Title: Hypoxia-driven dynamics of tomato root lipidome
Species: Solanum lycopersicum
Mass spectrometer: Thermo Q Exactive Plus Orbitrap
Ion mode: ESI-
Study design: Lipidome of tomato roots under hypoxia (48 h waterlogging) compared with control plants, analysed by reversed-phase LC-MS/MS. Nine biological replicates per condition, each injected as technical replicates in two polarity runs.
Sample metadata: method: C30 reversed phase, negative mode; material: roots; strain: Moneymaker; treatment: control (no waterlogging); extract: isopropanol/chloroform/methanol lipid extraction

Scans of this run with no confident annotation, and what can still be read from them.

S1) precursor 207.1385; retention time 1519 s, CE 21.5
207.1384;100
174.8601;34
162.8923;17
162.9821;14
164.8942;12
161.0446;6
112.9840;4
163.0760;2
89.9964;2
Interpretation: Ion formula C13H19O2-; adduct and structure open. Possibly formed in the source. The spectrum may be mixed.

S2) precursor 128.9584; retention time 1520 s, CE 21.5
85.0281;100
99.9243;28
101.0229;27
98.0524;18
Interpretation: Likely inorganic or metal-containing ion. A better scan would help confirm this. (p = 0.78) The spectrum may be mixed.

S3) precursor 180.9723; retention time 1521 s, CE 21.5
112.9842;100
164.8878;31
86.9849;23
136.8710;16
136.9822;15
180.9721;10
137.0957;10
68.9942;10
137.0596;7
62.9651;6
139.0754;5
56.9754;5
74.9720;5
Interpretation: Likely inorganic or metal-containing ion. (p = 0.80) The spectrum may be mixed.

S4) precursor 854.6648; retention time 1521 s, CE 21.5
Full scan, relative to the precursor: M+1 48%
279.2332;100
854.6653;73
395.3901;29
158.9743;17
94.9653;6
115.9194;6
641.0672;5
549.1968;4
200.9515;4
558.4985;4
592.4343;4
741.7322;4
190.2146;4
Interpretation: Ion C49H93NO8P-, likely [M-H]- of C49H94NO8P; structure open. Class: Glycerophospholipids. A better scan would help confirm this. (p = 0.92)

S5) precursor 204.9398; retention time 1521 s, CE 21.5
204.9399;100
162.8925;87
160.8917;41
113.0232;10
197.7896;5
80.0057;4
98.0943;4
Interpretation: Likely inorganic or metal-containing ion. (p = 0.80)

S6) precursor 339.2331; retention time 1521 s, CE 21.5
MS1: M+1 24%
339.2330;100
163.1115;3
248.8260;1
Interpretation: Likely 2,2`-Methylenebis(6-tert-butyl-p-cresol), Cc1cc(Cc2cc(C)cc(C(C)(C)C)c2O)c(O)c(C(C)(C)C)c1 (C23H32O2, [M-H]-).

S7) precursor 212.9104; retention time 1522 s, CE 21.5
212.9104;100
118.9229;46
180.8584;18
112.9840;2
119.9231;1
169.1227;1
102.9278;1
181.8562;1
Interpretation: Likely inorganic or metal-containing ion. (p = 0.80)

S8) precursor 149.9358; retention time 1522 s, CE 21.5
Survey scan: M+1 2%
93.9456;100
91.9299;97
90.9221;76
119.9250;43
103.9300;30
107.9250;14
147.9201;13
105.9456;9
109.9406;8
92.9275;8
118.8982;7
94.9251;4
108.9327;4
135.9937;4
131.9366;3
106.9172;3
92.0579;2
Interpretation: Likely inorganic or metal-containing ion. (p = 0.80)

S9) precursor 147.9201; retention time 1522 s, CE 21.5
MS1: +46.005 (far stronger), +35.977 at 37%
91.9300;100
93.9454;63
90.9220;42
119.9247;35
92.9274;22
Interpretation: Likely inorganic or metal-containing ion. (p = 0.80)

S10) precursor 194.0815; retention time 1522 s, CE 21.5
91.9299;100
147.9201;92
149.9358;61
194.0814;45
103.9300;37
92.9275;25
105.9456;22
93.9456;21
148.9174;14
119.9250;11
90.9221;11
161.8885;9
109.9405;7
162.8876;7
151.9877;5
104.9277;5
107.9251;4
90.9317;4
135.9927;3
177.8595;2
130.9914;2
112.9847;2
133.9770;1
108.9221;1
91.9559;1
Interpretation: Likely inorganic or metal-containing ion. (p = 0.80) The spectrum may be mixed.

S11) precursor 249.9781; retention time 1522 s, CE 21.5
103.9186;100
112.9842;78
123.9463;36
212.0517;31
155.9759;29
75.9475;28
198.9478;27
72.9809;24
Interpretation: Likely inorganic or metal-containing ion. (p = 0.65) The spectrum may be mixed.

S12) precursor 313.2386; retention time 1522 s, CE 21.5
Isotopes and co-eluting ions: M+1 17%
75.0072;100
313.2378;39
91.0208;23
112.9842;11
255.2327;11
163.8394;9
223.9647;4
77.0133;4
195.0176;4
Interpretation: Ion C18H33O4-, likely [M-H]- of C18H34O4; structure open. Some main peaks are unassigned, so the spectrum may be mixed.

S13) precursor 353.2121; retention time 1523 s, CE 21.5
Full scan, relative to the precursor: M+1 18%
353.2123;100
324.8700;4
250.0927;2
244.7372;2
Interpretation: Best ion formula, uncertain: C23H29O3-. A better scan would help confirm this.

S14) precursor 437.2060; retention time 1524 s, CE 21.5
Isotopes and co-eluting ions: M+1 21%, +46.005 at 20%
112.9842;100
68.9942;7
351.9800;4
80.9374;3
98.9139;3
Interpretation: Best ion formula, uncertain: C23H30N2NaO5-. Another ion of the same compound would help confirm this.

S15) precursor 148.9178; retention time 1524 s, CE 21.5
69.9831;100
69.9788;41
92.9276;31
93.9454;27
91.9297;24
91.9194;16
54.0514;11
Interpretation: Likely inorganic or metal-containing ion. (p = 0.80) The spectrum may be mixed.
